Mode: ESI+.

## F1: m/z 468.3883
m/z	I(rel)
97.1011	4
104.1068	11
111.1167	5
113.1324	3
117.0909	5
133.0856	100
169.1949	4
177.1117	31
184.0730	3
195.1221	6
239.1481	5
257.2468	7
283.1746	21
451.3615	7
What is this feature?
[M+NH4]+ of C24H50O7; a weak lead is Hexaethylene glycol monododecyl ether, CCCCCCCCCCCCOCCOCCOCCOCCOCCOCCO or something close to it. Likely class: Organooxygen compounds. (p = 0.52). RT 18.6 min.
Ranked candidates for C24H50O7 [M+NH4]+: Hexaethylene glycol monododecyl ether, CCCCCCCCCCCCOCCOCCOCCOCCOCCOCCO, p=0.43 | not listed, p=0.57

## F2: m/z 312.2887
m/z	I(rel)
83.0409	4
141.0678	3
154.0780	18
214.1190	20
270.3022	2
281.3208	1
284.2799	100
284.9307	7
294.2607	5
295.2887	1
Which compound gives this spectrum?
Ion formula probably C19H38NO2+. Much of the strong signal is not assigned to this ion. RT 17.9 min.

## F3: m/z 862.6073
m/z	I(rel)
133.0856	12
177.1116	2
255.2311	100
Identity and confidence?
[M+NH4]+ of C42H84O16; a weak lead is CCCCCCCCCCCCCC(=O)OCCOCCOCCOCCOCCOCCOCCOCCOCCOCCOCCOCCOCCOCCO or something close to it. Likely class: Fatty Acyls. (p = 0.52). RT 18.4 min.
Ranked candidates for C42H84O16 [M+NH4]+: CCCCCCCCCCCCCC(=O)OCCOCCOCCOCCOCCOCCOCCOCCOCCOCCOCCOCCOCCOCCO, p=0.45 | not listed, p=0.55

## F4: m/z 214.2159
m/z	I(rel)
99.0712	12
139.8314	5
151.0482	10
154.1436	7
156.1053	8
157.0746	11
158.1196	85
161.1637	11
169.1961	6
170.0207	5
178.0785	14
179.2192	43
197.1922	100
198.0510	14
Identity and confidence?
Ion formula probably C13H28NO+. A better scan would help confirm this. Much of the strong signal is not assigned to this ion. RT 17.5 min.

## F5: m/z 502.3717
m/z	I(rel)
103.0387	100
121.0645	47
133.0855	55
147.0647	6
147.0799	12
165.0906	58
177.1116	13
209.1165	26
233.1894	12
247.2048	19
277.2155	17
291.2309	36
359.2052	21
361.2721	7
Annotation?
Fragment formulas: 359.2052 C18H31O7+, 247.2048 C17H27O+, 209.1165 C12H17O3+, 165.0906 C10H13O2+, 121.0645 C8H9O+, 103.0387 C4H7O3+. [M+NH4]+ of C27H48O7; a weak lead is CCCCCCCCCc1ccc(OCCOCCOCCOCCOCCOCCO)cc1 or something close to it. (p = 0.51). RT 17.3 min.
Ranked candidates for C27H48O7 [M+NH4]+: CCCCCCCCCc1ccc(OCCOCCOCCOCCOCCOCCO)cc1, p=0.12 | CCCCCCC(C)(C)c1ccc(OCCOCCOCCOCCOCCOCCO)cc1, p=0.09 | not listed, p=0.79

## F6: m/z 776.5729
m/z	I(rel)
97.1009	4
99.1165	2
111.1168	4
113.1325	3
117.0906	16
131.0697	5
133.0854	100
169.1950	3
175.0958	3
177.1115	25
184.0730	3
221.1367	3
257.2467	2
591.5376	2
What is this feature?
[M+NH4]+ of C38H78O14; a weak lead is CCCCCCCCCCCCOCCOCCOCCOCCOCCOCCOCCOCCOCCOCCOCCOCCOCCO or something close to it. Likely class: Organooxygen compounds. (p = 0.52). RT 17.1 min.
Ranked candidates for C38H78O14 [M+NH4]+: CCCCCCCCCCCCOCCOCCOCCOCCOCCOCCOCCOCCOCCOCCOCCOCCOCCO, p=0.41 | not listed, p=0.59

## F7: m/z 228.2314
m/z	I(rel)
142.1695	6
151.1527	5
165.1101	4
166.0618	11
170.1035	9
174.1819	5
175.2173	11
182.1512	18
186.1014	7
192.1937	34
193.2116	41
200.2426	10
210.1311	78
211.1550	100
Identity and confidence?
Ion formula probably C14H30NO+. Much of the strong signal is not assigned to this ion. RT 17.4 min.

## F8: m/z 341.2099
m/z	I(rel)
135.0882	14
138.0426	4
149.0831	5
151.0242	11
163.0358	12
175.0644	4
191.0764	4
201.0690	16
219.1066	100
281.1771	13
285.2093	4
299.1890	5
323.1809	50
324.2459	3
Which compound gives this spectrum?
Composition C22H29O3+; not identified further. A better scan would help confirm this. Much of the strong signal is not assigned to this ion. RT 17.5 min.

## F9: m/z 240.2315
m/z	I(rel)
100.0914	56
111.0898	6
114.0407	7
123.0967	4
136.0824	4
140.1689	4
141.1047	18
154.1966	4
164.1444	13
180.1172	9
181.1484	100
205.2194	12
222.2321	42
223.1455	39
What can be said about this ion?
Composition C15H30NO+; not identified further. A better scan would help confirm this. Much of the strong signal is not assigned to this ion. RT 18.8 min.

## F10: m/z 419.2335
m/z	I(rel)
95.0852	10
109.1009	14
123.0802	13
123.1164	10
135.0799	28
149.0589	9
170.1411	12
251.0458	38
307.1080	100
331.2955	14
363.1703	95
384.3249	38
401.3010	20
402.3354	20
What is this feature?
Losses from the precursor: C4H8 to 363.1703. Ion formula probably C24H36O4P+. May be an in-source fragment. (p = 0.70). RT 17.2 min.

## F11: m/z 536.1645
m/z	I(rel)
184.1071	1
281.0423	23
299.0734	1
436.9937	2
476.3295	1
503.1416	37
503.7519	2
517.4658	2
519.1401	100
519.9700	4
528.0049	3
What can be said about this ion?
Likely siloxane background ion. A better scan would help confirm this. (p = 0.93). RT 18.0 min.

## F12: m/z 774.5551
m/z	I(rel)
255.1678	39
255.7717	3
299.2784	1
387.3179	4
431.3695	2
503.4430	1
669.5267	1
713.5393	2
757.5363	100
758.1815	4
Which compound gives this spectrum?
Composition C38H80NO14+; not identified further. A better scan would help confirm this. RT 18.7 min.

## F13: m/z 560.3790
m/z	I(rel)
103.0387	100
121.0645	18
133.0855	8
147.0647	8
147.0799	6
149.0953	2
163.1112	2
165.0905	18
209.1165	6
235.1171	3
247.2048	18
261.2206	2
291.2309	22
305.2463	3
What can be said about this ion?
[M+NH4]+ of C29H50O9; a weak lead is CCCCCCCCCc1ccc(OCCOCCOCCOCCOCCOCCOCC(=O)O)cc1 or something close to it. (p = 0.50). RT 18.6 min.
Ranked candidates for C29H50O9 [M+NH4]+: CCCCCCCCCc1ccc(OCCOCCOCCOCCOCCOCCOCC(=O)O)cc1, p=0.13 | CCC(C)CCC(CC)c1ccc(OCCOCCOCCOCCOCCOCCOCC(=O)O)cc1, p=0.06 | not listed, p=0.81

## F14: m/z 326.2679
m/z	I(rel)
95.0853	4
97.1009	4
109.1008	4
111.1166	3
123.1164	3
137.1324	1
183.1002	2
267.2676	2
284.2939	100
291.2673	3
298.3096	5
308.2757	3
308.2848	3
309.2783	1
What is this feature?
Ion formula probably C19H36NO3+. A better scan would help confirm this. RT 18.1 min.

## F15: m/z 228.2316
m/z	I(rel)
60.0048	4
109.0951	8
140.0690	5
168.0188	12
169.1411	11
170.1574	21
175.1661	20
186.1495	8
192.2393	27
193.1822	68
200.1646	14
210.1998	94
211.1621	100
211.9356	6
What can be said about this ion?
Ion formula probably C14H30NO+. A better scan would help confirm this. Much of the strong signal is not assigned to this ion. RT 18.5 min.

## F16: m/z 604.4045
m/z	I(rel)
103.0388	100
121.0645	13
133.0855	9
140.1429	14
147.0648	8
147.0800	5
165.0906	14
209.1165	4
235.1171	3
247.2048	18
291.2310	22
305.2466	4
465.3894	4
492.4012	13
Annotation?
Fragments: 291.2310 C19H31O2+, 247.2048 C17H27O+, 103.0388 C4H7O3+. [M+NH4]+ of C31H54O10; a weak lead is CCCCCCCCCc1ccc(OCCOCCOCCOCCOCCOCCOCCOCC(=O)O)cc1 or something close to it. (p = 0.52). RT 18.3 min.
Ranked candidates for C31H54O10 [M+NH4]+: CCCCCCCCCc1ccc(OCCOCCOCCOCCOCCOCCOCCOCC(=O)O)cc1, p=0.44 | CCC(C)CCC(CC)c1ccc(OCCOCCOCCOCCOCCOCCOCCOCC(=O)O)cc1, p=0.06 | not listed, p=0.50

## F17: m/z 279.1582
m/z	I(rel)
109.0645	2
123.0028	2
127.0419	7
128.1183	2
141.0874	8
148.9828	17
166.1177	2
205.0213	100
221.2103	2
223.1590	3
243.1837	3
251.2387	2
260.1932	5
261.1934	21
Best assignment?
Composition C16H23O4+; not identified further. A better scan would help confirm this. Much of the strong signal is not assigned to this ion. RT 17.3 min.

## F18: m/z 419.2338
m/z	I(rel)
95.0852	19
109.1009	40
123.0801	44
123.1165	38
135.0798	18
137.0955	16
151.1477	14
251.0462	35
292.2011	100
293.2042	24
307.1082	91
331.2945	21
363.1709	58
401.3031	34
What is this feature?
Losses from the precursor: C4H8 to 363.1709. Ion C24H36O4P+, likely [M+H]+ of C24H35O4P; structure open. A better scan would help confirm this. (p = 0.87). RT 18.3 min.
Ranked candidates for C24H35O4P [M+H]+: CC(C)(C)c1ccc(OP(=O)(O)Oc2ccccc2C(C)(C)C)c(C(C)(C)C)c1, p=0.18 | CC(C)(C)c1ccc(OP(=O)(O)Oc2ccc(C(C)(C)C)cc2C(C)(C)C)cc1 (in silico), p=0.04 | not listed, p=0.78

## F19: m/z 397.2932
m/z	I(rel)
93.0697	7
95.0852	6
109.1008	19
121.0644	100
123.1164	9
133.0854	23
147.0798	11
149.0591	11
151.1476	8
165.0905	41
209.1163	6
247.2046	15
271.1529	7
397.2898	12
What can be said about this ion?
[M+H]+ of C23H40O5; a weak lead is nonoxynol 4, CCCCCCCCCc1ccc(OCCOCCOCCOCCO)cc1 or something close to it. (p = 0.51). RT 17.4 min.
Ranked candidates for C23H40O5 [M+H]+: nonoxynol 4, CCCCCCCCCc1ccc(OCCOCCOCCOCCO)cc1, p=0.05 | CCCCCCC(C)(C)c1ccc(OCCOCCOCCOCCO)cc1, p=0.05 | not listed, p=0.90

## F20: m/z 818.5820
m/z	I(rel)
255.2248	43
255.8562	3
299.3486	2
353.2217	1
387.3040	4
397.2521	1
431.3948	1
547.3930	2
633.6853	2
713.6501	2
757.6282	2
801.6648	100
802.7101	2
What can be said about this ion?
Composition C40H84NO15+; not identified further. A better scan would help confirm this. Much of the strong signal is not assigned to this ion. RT 18.6 min.

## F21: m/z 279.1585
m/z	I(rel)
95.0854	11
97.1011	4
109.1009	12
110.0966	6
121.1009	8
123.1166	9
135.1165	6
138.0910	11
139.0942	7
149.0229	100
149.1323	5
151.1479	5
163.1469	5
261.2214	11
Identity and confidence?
Main product ions: 149.0229 C8H5O3+, 135.1165 C10H15+, 123.1166 C9H15+, 121.1009 C9H13+, 109.1009 C8H13+, 95.0854 C7H11+. Ion C16H23O4+, likely [M+H]+ of C16H22O4; structure open. (p = 0.96). RT 18.4 min.
Ranked candidates for C16H22O4 [M+H]+: Dibutyl phthalate, CCCCOC(=O)c1ccccc1C(=O)OCCCC, p=0.20 | Diisobutyl phthalate, CC(C)COC(=O)c1ccccc1C(=O)OCC(C)C, p=0.11 | MEHP, CCCCC(CC)COC(=O)c1ccccc1C(=O)O, p=0.06 | Octyl hydrogen phthalate, CCCCCCCCOC(=O)c1ccccc1C(=O)O, p=0.04 | not listed, p=0.59

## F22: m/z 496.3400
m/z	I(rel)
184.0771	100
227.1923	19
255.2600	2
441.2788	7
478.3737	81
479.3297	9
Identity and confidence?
Ion formula probably C24H51NO7P+. A better scan would help confirm this. RT 18.0 min.

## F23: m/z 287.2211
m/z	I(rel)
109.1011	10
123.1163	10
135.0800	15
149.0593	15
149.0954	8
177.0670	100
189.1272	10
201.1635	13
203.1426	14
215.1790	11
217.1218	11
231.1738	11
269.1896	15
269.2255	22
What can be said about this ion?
Composition C16H31O4+; not identified further. A better scan would help confirm this. RT 17.4 min.

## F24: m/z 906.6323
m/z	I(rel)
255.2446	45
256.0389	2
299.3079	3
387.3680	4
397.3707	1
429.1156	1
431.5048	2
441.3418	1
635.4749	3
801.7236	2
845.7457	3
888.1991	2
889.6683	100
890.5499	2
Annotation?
Ion formula probably C44H92NO17+. A better scan would help confirm this. Much of the strong signal is not assigned to this ion. RT 18.3 min.

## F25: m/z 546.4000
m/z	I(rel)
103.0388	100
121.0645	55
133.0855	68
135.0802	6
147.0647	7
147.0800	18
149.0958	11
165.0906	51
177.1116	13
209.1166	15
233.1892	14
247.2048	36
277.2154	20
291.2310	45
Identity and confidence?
[M+NH4]+ of C29H52O8; a weak lead is CCCCCCCCCc1ccc(OCCOCCOCCOCCOCCOCCOCCO)cc1 or something close to it. (p = 0.50). RT 17.1 min.
Ranked candidates for C29H52O8 [M+NH4]+: CCCCCCCCCc1ccc(OCCOCCOCCOCCOCCOCCOCCO)cc1, p=0.13 | CCCCCCC(C)(C)c1ccc(OCCOCCOCCOCCOCCOCCOCCO)cc1, p=0.13 | not listed, p=0.74

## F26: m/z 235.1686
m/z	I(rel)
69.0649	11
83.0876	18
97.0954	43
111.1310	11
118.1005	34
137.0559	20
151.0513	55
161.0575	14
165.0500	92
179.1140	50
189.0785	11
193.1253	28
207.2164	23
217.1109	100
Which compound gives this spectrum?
Composition C15H23O2+; not identified further. A better scan would help confirm this. Much of the strong signal is not assigned to this ion. RT 18.6 min.

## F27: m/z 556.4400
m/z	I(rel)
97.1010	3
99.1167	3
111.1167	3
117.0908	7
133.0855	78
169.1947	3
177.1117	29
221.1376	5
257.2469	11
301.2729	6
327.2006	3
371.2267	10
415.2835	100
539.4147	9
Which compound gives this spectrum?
Composition C28H62NO9+; not identified further. Likely class: Organooxygen compounds. (p = 1.00). RT 18.1 min.

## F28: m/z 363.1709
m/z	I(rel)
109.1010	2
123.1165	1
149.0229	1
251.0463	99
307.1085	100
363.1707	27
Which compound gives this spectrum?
Losses from the precursor: C4H8 to 307.1085. Ion C20H28O4P+, likely [M+H]+ of C20H27O4P; structure open. Likely class: Organic phosphoric acids and derivatives. (p = 0.72). RT 17.5 min.
Ranked candidates for C20H27O4P [M+H]+: bis(4-tert-butylphenyl) hydrogen phosphate, CC(C)(C)c1ccc(OP(=O)(O)Oc2ccc(C(C)(C)C)cc2)cc1, p=0.28 | bis(2-tert-butylphenyl) hydrogen phosphate, CC(C)(C)c1ccccc1OP(=O)(O)Oc1ccccc1C(C)(C)C, p=0.08 | not listed, p=0.64

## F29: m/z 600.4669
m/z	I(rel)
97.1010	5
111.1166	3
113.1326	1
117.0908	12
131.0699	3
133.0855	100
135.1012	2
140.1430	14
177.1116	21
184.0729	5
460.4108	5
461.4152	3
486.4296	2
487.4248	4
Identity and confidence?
[M+NH4]+ of C30H62O10; probably Polidocanol, CCCCCCCCCCCCOCCOCCOCCOCCOCCOCCOCCOCCOCCO or a near isomer. Likely class: Organooxygen compounds. (p = 0.71). RT 17.8 min.
Ranked candidates for C30H62O10 [M+NH4]+: Polidocanol, CCCCCCCCCCCCOCCOCCOCCOCCOCCOCCOCCOCCOCCO, p=0.71 | not listed, p=0.29

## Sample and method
Species: Homo sapiens
MS platform: LTQ Orbitrap Velos
Treatment: mock infection (control)
Time: 0 h
Material: primary lung fibroblasts
Method: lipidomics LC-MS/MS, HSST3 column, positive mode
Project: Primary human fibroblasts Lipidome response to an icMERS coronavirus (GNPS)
